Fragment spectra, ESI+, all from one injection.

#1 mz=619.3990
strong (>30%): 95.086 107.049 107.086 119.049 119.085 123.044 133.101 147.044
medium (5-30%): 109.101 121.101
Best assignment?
Peaks explained: 147.044 C9H7O2+, 123.044 C7H7O2+, 107.049 C7H7O+. Ion C39H55O6+, likely [M+H]+ of C39H54O6; structure open. CE 27.5.
Possible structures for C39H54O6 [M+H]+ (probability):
- CC1CCC2(C(=O)O)CCC3(C)C(=CCC4C5(C)CC(O)C(OC(=O)C=Cc6ccc(O)cc6)C(C)(C)C5CCC43C)C2C1C, p=0.07
- 3-O-cis-Coumaroylmaslinic acid, CC1(C)CCC2(C(=O)O)CCC3(C)C(=CCC4C5(C)CC(O)C(OC(=O)C=Cc6ccc(O)cc6)C(C)(C)C5CCC43C)C2C1, p=0.07
- other, p=0.86

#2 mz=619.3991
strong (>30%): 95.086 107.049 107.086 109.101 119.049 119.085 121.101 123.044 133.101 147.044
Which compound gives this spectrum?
Fragment formulas: 147.044 C9H7O2+, 123.044 C7H7O2+, 107.049 C7H7O+. Ion C39H55O6+, likely [M+H]+ of C39H54O6; structure open. CE 27.5.
Possible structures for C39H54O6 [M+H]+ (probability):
- CC1CCC2(C(=O)O)CCC3(C)C(=CCC4C5(C)CC(O)C(OC(=O)C=Cc6ccc(O)cc6)C(C)(C)C5CCC43C)C2C1C, p=0.07
- 3-O-cis-Coumaroylmaslinic acid, CC1(C)CCC2(C(=O)O)CCC3(C)C(=CCC4C5(C)CC(O)C(OC(=O)C=Cc6ccc(O)cc6)C(C)(C)C5CCC43C)C2C1, p=0.07
- other, p=0.86

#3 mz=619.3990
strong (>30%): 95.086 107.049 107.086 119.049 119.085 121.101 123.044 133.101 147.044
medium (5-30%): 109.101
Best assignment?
Ion C39H55O6+, likely [M+H]+ of C39H54O6; structure open. CE 27.5.
Possible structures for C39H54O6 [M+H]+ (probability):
- CC1CCC2(C(=O)O)CCC3(C)C(=CCC4C5(C)CC(O)C(OC(=O)C=Cc6ccc(O)cc6)C(C)(C)C5CCC43C)C2C1C, p=0.07
- 3-O-cis-Coumaroylmaslinic acid, CC1(C)CCC2(C(=O)O)CCC3(C)C(=CCC4C5(C)CC(O)C(OC(=O)C=Cc6ccc(O)cc6)C(C)(C)C5CCC43C)C2C1, p=0.07
- other, p=0.86

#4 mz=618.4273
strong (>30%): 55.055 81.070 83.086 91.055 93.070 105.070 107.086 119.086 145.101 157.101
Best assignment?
Low-mass fragments fit 119.086 C9H11+, 107.086 C8H11+, 105.070 C8H9+. Tentative formulas, best first: C36H61NO5P+, score 0.18. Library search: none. CE 27.5.

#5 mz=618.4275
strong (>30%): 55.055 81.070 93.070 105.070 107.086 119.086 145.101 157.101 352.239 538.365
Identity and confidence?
Low-mass fragments fit 145.101 C11H13+, 119.086 C9H11+, 105.070 C8H9+. Tentative formulas, best first: C36H61NO5P+, score 0.21. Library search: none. CE 27.5.

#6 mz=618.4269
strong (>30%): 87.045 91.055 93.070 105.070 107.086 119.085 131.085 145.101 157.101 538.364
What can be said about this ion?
Low-mass fragments fit 145.101 C11H13+, 119.085 C9H11+, 105.070 C8H9+. Tentative formulas, best first: C38H56N3O4+, score 0.13. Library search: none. CE 27.5.

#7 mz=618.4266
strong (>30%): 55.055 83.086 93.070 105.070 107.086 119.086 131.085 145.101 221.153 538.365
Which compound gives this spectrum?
Low-mass fragments fit 145.101 C11H13+, 107.086 C8H11+, 105.070 C8H9+. Tentative formulas, best first: C38H56N3O4+, score 0.25. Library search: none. CE 27.5.

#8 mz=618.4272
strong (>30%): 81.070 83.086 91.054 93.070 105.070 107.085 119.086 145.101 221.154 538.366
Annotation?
Low-mass fragments fit 105.070 C8H9+, 93.070 C7H9+, 83.086 C6H11+. No confident formula. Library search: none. CE 27.5.

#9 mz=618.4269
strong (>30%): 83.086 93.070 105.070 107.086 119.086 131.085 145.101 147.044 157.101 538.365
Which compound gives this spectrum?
Low-mass fragments fit 145.101 C11H13+, 119.086 C9H11+, 105.070 C8H9+. Tentative formulas, best first: C38H56N3O4+, score 0.13. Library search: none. CE 27.5.

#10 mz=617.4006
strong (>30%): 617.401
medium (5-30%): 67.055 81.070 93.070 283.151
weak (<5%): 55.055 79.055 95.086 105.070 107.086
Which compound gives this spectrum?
Ion C34H58NaO8+, likely [M+Na]+ of C34H58O8; structure open. CE 27.5.

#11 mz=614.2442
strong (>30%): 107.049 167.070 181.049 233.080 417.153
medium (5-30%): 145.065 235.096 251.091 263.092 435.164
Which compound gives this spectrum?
Assigned ions: 417.153 C22H25O8+, 181.049 C9H9O4+, 167.070 C9H11O3+. Tentatively COc1cc(C(=O)C2COC(c3cc(OC)c(OC4OC(CO)C(O)C(O)C4O)c(OC)c3)C2CO)cc(OC)c1O or a related isomer (C28H36O14, [M+NH4]+). Class: Lignan glycosides. CE 27.5.

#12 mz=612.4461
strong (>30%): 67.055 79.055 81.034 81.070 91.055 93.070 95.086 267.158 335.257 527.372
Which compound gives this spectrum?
Peaks explained: 335.257 C21H35O3+, 81.070 C6H9+, 81.034 C5H5O+, 67.055 C5H7+. Ion C34H62NO8+, likely [M+NH4]+ of C34H58O8; structure open. CE 27.5.

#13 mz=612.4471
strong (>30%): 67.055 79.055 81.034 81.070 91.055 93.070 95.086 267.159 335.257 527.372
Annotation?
Ion C34H62NO8+, likely [M+NH4]+ of C34H58O8; structure open. CE 27.5.

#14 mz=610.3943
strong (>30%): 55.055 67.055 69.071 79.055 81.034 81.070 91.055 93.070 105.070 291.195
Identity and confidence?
Ion C33H56NO9+, likely [M+NH4]+ of C33H52O9; structure open. CE 27.5.

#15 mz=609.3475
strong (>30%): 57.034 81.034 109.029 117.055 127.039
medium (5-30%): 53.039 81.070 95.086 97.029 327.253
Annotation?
Ion C29H53O13+, likely [M+H]+ of C29H52O13; structure open. CE 27.5.

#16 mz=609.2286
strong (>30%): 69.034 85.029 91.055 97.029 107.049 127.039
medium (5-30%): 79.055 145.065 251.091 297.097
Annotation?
Low-mass fragments fit 107.049 C7H7O+, 91.055 C7H7+, 69.034 C4H5O+. Commonly read as 91.055 (benzyl or tropylium), though other structures fit. Tentative formulas, best first: C28H37N2O13+, score 0.47. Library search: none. CE 27.5.

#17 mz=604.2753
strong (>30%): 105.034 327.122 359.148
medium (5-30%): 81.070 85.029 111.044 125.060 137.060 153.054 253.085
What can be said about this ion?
Assigned ions: 359.148 C20H23O6+, 327.122 C19H19O5+, 153.054 C8H9O3+, 105.034 C7H5O+. Ion C31H42NO11+, likely [M+NH4]+ of C31H38O11; structure open. CE 27.5.
Possible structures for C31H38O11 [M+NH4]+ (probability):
- Trigonothyrin G, C=C(C)C12OC3(C)OC1C1C(O)C(C)(O)C(O)C4(O)C(OC(C)=O)C(C)=CC4C1(O3)C(C)C2OC(=O)c1ccccc1, p=0.15
- other, p=0.85

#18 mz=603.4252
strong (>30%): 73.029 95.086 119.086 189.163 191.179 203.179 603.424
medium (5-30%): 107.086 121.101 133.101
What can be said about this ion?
Ion C36H59O7+, likely [M+H]+ of C36H58O7; structure open. CE 27.5.

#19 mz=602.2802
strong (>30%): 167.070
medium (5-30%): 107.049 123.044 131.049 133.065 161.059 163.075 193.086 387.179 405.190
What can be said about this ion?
Assigned ions: 405.190 C22H29O7+, 167.070 C9H11O3+. Tentatively COc1cc(CC(CO)C(COC2OC(CO)C(O)C(O)C2O)Cc2cc(OC)c(O)c(OC)c2)cc(OC)c1O or a related isomer (C28H40O13, [M+NH4]+). CE 27.5.
Possible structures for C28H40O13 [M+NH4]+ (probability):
- COc1cc(CC(CO)C(COC2OC(CO)C(O)C(O)C2O)Cc2cc(OC)c(O)c(OC)c2)cc(OC)c1O, p=0.23
- COCC(Cc1cc(OC)c(O)c(OC)c1)C(COC1OC(CO)C(O)C(O)C1O)Cc1cc(O)c(O)c(OC)c1, p=0.04
- COc1cc(CC(CO)C(CO)Cc2cc(OC)c(OC3OC(CO)C(O)C(O)C3O)c(OC)c2)cc(OC)c1O, p=0.03
- other, p=0.70

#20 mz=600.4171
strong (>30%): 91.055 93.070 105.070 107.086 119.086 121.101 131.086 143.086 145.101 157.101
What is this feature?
Low-mass fragments fit 145.101 C11H13+, 119.086 C9H11+, 105.070 C8H9+. Tentative formulas, best first: C36H59NO4P+, score 0.26. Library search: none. CE 27.5.

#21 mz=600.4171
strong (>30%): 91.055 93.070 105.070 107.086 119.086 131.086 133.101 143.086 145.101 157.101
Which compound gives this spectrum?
Low-mass fragments fit 145.101 C11H13+, 119.086 C9H11+, 105.070 C8H9+. Tentative formulas, best first: C36H59NO4P+, score 0.21. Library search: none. CE 27.5.

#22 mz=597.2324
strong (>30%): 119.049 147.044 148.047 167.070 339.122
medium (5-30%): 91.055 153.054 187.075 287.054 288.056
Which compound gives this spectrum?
Ion C32H37O11+, likely [M+H]+ of C32H36O11; structure open. CE 27.5.

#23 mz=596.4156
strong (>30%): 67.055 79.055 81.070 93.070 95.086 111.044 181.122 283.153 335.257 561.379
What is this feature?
Precursor loses H2O + NH3 to 561.379. Peaks explained: 335.257 C21H35O3+, 111.044 C6H7O2+. Best ion formula, uncertain: C33H58NO8+. CE 27.5.

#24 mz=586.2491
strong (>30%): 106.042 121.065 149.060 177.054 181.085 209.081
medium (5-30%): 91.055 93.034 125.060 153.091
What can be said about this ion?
Low-mass fragments fit 121.065 C8H9O+, 93.034 C6H5O+, 91.055 C7H7+. Commonly read as 91.055 (benzyl or tropylium), though other structures fit. Tentative formulas, best first: C27H40NO13+, score 0.86. The first would be C27H36O13 as [M+NH4]+. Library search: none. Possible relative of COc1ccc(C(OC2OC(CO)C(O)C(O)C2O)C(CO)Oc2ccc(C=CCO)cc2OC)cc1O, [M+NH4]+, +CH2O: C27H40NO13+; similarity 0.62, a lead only. CE 27.5.

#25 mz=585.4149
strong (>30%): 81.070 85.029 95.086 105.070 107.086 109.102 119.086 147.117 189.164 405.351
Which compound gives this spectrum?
Precursor loses C6H12O6 to 405.351. Best ion formula, uncertain: C36H57O6+. CE 27.5.

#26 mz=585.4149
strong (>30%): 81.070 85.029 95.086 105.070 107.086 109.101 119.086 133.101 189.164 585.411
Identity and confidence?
Low-mass fragments fit 119.086 C9H11+, 109.101 C8H13+, 95.086 C7H11+. Tentative formulas, best first: C36H57O6+, score 0.87. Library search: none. CE 27.5.

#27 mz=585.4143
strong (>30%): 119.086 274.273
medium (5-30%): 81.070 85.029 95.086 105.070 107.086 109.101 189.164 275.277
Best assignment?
Main product ions: 189.164 C14H21+, 119.086 C9H11+, 109.101 C8H13+, 95.086 C7H11+, 85.029 C4H5O2+, 81.070 C6H9+. Best ion formula, uncertain: C36H57O6+. CE 27.5.

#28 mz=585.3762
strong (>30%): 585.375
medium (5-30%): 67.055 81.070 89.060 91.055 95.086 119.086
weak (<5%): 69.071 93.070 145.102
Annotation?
Ion C33H54NaO7+, likely [M+Na]+ of C33H54O7; structure open. CE 27.5.

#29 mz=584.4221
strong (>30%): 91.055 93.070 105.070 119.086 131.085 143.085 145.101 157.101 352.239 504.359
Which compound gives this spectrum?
Low-mass fragments fit 157.101 C12H13+, 119.086 C9H11+, 105.070 C8H9+. Tentative formulas, best first: C36H59NO3P+, score 0.15. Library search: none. CE 27.5.

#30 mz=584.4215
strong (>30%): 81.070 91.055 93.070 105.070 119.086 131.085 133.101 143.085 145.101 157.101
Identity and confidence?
Low-mass fragments fit 119.086 C9H11+, 105.070 C8H9+, 93.070 C7H9+. Tentative formulas, best first: C38H54N3O2+, score 0.08. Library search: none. CE 27.5.

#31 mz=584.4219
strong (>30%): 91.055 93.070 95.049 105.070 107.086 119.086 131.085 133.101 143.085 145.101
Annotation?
Low-mass fragments fit 145.101 C11H13+, 119.086 C9H11+, 105.070 C8H9+. Tentative formulas, best first: C36H59NO3P+, score 0.08. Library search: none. CE 27.5.

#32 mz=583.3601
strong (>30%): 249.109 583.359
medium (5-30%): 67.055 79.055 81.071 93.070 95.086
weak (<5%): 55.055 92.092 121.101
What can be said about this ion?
Fragment formulas: 249.109 C12H18NaO4+, 81.071 C6H9+, 79.055 C6H7+, 67.055 C5H7+. Ion C33H52NaO7+, likely [M+Na]+ of C33H52O7; structure open. CE 27.5.

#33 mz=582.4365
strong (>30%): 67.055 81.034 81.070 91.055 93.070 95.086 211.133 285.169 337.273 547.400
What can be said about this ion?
Precursor loses H2O + NH3 to 547.400. Fragments: 547.400 C33H55O6+, 81.070 C6H9+, 81.034 C5H5O+, 67.055 C5H7+. Best ion formula, uncertain: C33H60NO7+. CE 27.5.

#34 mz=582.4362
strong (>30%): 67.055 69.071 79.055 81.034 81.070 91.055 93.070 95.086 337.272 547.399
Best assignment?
Precursor loses H2O + NH3 to 547.399. Best ion formula, uncertain: C33H60NO7+. CE 27.5.

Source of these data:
Organism listed for the study: Prunus persica
Instrument: Q Exactive
Project: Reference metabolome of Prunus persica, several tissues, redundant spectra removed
